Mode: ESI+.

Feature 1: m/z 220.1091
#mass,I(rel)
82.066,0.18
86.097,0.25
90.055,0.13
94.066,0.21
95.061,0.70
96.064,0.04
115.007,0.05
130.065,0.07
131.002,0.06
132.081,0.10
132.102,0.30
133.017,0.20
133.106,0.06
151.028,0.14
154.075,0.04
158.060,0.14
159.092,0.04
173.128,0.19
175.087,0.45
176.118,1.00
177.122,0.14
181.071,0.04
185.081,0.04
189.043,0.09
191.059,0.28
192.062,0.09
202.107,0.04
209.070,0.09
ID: C11H14N3O2+; most likely C11H13N3O2 as [M+H]+. No structure assigned. Estimated probability 0.76. Retention 39 s.
Annotated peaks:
  82.066 C5H8N+
  90.055 C3H8NO2+
  94.066 C6H8N+
  95.061 C5H7N2+
  130.065 C9H8N+ (loss of C2H6N2O2)
  132.081 C9H10N+ (loss of C2H4N2O2)
  158.060 C10H8NO+ (loss of CH6N2O)
  175.087 C10H11N2O+ (loss of CH3NO)
  176.118 C10H14N3+ (loss of CO2)

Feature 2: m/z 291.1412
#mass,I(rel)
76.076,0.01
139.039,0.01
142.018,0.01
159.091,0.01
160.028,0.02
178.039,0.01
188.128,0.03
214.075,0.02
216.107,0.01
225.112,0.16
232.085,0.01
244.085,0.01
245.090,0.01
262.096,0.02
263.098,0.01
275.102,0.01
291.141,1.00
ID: Ion formula probably C11H24NaO7+. This ion alone may not settle the call. Retention 39 s.

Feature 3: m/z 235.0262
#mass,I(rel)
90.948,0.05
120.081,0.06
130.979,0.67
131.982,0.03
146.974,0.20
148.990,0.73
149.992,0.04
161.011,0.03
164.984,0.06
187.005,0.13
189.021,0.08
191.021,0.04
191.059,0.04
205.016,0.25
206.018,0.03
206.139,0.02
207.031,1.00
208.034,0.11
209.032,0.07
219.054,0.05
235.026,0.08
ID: Likely iron adduct ion: FeC7H15O5+. Estimated probability 0.87. Retention 39 s.

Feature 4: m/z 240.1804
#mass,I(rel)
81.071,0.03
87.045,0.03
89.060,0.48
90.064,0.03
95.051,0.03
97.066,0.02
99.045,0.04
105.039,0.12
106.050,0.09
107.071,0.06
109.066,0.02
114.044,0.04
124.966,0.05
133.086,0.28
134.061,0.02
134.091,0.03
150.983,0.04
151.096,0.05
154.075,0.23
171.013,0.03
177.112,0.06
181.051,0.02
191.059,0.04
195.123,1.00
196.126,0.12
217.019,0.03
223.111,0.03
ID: [M+NH4]+ of C10H22O5, probably 3,6,9,12-Tetraoxatetradecan-1-ol, CCOCCOCCOCCOCCO. Estimated probability 0.70. Retention 40 s.
Annotated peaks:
  89.060 C4H9O2+
  107.071 C4H11O3+ (piece *OCCOCCO)
  151.096 C6H15O4+ (piece *OCCOCCOCCO)
  177.112 C8H17O4+ (loss of C2H9NO)
  195.123 C8H19O5+ (loss of C2H7N)
Ranked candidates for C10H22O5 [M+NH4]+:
  3,6,9,12-Tetraoxatetradecan-1-ol, CCOCCOCCOCCOCCO: 70%
  none of these: 30%

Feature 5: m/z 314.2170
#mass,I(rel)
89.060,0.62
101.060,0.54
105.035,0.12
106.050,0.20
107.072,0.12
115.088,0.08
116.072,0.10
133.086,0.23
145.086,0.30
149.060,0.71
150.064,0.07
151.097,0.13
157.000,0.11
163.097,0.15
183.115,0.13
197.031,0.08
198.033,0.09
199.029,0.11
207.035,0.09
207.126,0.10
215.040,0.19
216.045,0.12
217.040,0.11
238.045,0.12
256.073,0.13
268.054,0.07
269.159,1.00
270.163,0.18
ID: Ion formula probably C13H32NO7+. Estimated probability 0.70. Retention 40 s.
Annotated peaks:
  89.060 C4H9O2+
  101.060 C5H9O2+
  145.086 C7H13O3+
  149.060 C9H9O2+
  151.097 C6H15O4+
  163.097 C7H15O4+
  269.159 C11H25O7+ (loss of C2H7N)

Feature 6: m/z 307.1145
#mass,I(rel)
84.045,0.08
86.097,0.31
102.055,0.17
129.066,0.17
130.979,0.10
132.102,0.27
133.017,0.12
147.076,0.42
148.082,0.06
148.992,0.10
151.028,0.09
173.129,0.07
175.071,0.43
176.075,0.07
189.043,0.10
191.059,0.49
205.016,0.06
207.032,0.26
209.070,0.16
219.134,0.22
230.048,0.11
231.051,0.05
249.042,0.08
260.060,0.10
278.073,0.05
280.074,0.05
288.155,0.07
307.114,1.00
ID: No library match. No formula scored well. Low-mass fragments fit 173.129 C8H17N2O2+, 147.076 C5H11N2O3+, 132.102 C6H14NO2+, 129.066 C5H9N2O2+, 102.055 C4H8NO2+, 86.097 C5H12N+, 84.045 C4H6NO+. Possible markers: 86.097 (leucine or isoleucine immonium), 84.045 (glutamate or glutamine fragment). Retention 41 s.

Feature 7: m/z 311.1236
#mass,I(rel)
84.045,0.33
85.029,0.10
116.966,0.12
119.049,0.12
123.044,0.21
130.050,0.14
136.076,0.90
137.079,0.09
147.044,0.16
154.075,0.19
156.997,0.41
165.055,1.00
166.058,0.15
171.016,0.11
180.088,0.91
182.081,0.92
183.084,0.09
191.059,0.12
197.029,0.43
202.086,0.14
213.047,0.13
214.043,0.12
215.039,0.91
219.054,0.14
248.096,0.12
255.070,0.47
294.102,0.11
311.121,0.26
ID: [M+H]+ of C14H18N2O6, probably Glutamyltyrosine, NC(CCC(=O)NC(Cc1ccc(O)cc1)C(=O)O)C(=O)O. Estimated probability 0.86. Retention 41 s.
Annotated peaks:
  84.045 C4H6NO+
  85.029 C4H5O2+
  119.049 C8H7O+
  123.044 C7H7O2+
  130.050 C5H8NO3+ (piece *C(=O)CCC(N)C(=O)O)
  136.076 C8H10NO+ tyrosine immonium
  147.044 C9H7O2+
  154.075 C7H10N2O2+•
  165.055 C9H9O3+ (piece *C(Cc1ccc(O)cc1)C(=O)O)
  180.088 C6H14NO5+
  182.081 C9H12NO3+ (piece *NC(Cc1ccc(O)cc1)C(=O)O)
  191.059 C10H9NO3+•
  202.086 C12H12NO2+
  219.054 C11H9NO4+•
  311.121 C14H19N2O6+ precursor
Ranked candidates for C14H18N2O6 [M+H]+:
  Glutamyltyrosine, NC(CCC(=O)NC(Cc1ccc(O)cc1)C(=O)O)C(=O)O: 86%
  none of these: 14%

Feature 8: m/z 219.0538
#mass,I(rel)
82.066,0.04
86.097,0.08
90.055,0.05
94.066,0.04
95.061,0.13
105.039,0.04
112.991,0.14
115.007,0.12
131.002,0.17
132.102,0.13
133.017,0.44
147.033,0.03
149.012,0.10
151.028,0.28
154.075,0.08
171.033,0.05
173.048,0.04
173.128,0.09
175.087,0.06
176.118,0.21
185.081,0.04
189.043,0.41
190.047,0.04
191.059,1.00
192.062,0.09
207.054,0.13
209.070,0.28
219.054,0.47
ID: Likely iron adduct ion: FeC5H15N4O2+. A better scan would help confirm this. Estimated probability 0.87. Retention 41 s.

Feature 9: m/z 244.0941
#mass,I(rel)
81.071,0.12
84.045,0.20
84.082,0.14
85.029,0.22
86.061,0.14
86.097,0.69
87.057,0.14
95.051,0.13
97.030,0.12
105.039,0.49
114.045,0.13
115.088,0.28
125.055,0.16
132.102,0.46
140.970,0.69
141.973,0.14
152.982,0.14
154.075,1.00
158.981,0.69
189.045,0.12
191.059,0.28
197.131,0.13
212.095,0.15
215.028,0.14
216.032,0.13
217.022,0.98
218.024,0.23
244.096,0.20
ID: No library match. No formula scored well. Low-mass fragments fit 132.102 C6H14NO2+, 86.097 C5H12N+, 85.029 C4H5O2+, 84.045 C4H6NO+. Possible markers: 86.097 (leucine or isoleucine immonium), 84.045 (glutamate or glutamine fragment). Retention 42 s.

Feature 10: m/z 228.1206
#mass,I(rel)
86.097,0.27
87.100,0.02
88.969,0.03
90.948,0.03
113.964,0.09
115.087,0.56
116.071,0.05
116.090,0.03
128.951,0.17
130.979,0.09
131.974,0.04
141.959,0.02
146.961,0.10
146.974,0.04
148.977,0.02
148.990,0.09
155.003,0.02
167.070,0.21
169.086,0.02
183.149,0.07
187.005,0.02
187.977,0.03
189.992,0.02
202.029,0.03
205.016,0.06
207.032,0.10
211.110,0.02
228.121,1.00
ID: Ion formula probably C9H19NNaO4+. This ion alone may not settle the call. Retention 43 s.

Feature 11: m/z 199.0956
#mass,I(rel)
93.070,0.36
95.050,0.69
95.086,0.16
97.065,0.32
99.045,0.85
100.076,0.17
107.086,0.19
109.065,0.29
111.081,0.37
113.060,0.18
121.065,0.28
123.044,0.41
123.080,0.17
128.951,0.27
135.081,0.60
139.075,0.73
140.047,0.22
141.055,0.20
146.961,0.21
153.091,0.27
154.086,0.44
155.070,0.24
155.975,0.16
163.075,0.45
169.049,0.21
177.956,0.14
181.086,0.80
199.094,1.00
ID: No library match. No formula scored well. Neutral losses: H2O to 181.086, 2 H2O to 163.075, C2H4O2 to 139.075, CH2O2 + H2O to 135.081. Low-mass fragments fit 141.055 C7H9O3+, 135.081 C9H11O+, 123.044 C7H7O2+, 121.065 C8H9O+, 113.060 C6H9O2+, 111.081 C7H11O+, 109.065 C7H9O+, 107.086 C8H11+, 99.045 C5H7O2+, 97.065 C6H9O+, 95.086 C7H11+, 95.050 C6H7O+, 93.070 C7H9+. Retention 44 s.

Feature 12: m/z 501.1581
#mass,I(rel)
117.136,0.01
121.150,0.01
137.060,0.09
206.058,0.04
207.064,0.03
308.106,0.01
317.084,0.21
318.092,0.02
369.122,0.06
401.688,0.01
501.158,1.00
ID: Tentatively COc1cc(OC)c(OC2OC(COC3OCC(O)(CO)C3O)C(O)C(O)C2O)c(OC)c1 or a related isomer (C20H30O13, [M+Na]+). Estimated probability 0.51. Retention 45 s.
Annotated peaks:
  137.060 C8H9O2+
  206.058 C11H10O4+•
  207.064 C9H12NaO4+
  317.084 C11H18NaO9+
  501.158 C20H30NaO13+ precursor

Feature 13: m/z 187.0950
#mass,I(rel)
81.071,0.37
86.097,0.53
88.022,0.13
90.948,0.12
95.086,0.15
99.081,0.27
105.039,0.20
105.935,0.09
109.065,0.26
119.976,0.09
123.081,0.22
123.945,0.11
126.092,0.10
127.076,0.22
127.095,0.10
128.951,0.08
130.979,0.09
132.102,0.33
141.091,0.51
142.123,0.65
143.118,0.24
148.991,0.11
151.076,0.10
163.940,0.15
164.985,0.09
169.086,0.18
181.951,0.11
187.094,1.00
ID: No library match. No formula scored well. Neutral losses: H2O to 169.086, CH2O2 to 141.091. Low-mass fragments fit 127.076 C7H11O2+, 126.092 C7H12NO+, 123.081 C8H11O+, 109.065 C7H9O+, 99.081 C6H11O+, 95.086 C7H11+. Retention 46 s.

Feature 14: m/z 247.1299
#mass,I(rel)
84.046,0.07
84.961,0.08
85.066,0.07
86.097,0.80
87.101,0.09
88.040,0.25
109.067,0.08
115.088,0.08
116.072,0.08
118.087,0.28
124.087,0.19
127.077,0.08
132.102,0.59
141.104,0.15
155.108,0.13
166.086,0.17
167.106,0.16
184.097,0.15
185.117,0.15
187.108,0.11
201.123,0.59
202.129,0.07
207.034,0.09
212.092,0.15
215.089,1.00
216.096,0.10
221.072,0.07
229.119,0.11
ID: Ion formula C10H19N2O5+; adduct and structure open. Estimated probability 1.00. Retention 47 s.
Annotated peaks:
  86.097 C5H12N+
  88.040 C3H6NO2+
  118.087 C5H12NO2+
  132.102 C6H14NO2+
  166.086 C9H12NO2+ (loss of CH7NO3)
  184.097 C9H14NO3+ (loss of CH5NO2)
  187.108 C8H15N2O3+ (loss of C2H4O2)
  201.123 C9H17N2O3+ (loss of CH2O2)
  212.092 C10H14NO4+ (loss of H2O + NH3)
  229.119 C10H17N2O4+ (loss of H2O)

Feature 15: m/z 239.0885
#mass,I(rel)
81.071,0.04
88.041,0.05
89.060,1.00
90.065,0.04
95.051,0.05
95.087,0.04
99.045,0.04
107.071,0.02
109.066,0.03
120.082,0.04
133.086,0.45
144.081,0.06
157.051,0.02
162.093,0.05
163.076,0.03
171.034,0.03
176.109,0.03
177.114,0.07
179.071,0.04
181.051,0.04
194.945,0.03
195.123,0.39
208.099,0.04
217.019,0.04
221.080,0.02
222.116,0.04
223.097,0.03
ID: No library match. No formula scored well. Low-mass fragments fit 89.060 C4H9O2+. Possible markers: 89.060 (polyethylene glycol unit). Retention 47 s.

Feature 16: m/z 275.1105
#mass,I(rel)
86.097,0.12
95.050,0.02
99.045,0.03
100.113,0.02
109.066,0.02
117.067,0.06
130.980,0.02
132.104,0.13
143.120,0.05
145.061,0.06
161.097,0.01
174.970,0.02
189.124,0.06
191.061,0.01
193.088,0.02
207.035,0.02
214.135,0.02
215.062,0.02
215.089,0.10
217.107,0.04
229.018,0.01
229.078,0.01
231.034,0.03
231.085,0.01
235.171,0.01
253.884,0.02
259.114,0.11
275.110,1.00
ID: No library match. No formula scored well. Neutral losses: C2H4O2 to 215.089. Low-mass fragments fit 145.061 C5H9N2O3+, 109.066 C7H9O+, 86.097 C5H12N+. Possible markers: 86.097 (leucine or isoleucine immonium). Retention 47 s.

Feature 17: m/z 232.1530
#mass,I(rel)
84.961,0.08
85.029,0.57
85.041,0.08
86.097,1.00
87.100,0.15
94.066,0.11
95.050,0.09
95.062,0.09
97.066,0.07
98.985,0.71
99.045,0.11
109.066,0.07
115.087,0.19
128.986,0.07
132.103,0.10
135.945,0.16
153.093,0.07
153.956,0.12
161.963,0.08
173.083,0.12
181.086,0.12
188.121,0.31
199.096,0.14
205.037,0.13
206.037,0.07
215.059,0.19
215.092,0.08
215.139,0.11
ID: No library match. No formula scored well. Low-mass fragments fit 86.097 C5H12N+, 85.029 C4H5O2+. Possible markers: 86.097 (leucine or isoleucine immonium). Retention 48 s.

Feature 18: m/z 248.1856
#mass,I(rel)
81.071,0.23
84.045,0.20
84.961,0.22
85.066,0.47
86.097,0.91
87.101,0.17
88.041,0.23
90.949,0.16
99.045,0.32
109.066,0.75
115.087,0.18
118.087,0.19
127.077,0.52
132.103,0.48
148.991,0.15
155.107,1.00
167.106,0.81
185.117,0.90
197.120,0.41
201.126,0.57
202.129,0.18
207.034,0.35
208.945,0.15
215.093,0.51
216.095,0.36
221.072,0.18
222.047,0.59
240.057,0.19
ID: Ion formula probably C12H26NO4+. Retention 48 s.

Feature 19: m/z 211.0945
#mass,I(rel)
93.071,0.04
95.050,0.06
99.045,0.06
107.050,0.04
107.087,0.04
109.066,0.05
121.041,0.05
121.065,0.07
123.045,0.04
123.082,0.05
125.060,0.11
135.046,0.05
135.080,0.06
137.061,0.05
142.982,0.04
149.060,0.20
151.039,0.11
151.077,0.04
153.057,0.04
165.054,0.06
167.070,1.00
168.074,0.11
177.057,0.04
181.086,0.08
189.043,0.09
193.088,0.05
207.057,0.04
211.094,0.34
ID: Ion formula probably C9H16NaO4+. A better scan would help confirm this. Retention 49 s.

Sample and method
Listed for the study as a whole: Homo sapiens, environmental samples
MS platform: Orbitrap (Q-Exactive)
Study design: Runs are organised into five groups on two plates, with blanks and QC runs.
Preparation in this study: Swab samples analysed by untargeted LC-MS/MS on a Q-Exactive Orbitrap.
Material: swab
